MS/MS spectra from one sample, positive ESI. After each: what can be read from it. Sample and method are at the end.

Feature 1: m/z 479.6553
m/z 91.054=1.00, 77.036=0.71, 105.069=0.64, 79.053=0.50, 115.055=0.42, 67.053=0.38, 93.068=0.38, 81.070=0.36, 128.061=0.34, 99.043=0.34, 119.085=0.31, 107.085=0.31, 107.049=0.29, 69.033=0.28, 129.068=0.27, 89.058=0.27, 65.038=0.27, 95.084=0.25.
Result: By mass alone: 107.085 C8H11+, 107.049 C7H7O+, 81.070 C6H9+. tR 291 s.

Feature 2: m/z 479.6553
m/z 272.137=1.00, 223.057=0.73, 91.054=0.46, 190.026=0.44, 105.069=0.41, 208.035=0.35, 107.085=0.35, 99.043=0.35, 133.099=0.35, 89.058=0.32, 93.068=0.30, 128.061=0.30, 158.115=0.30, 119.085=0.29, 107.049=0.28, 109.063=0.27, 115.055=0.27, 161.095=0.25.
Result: By mass alone: 107.085 C8H11+, 107.049 C7H7O+. tR 292 s.

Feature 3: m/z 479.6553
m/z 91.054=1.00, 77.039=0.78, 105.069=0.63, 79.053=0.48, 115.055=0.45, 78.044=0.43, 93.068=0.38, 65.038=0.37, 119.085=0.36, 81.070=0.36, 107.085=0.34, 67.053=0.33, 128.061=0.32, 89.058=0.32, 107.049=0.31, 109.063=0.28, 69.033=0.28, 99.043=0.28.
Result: By mass alone: 107.085 C8H11+, 107.049 C7H7O+, 81.070 C6H9+. tR 292 s.

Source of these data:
Source given for the study: Water
Preparation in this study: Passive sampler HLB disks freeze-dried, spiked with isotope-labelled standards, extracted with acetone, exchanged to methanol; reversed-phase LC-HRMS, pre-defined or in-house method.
Method: in-house method, reversed-phase LC-HRMS
Material: river water passive sampler extract
Repository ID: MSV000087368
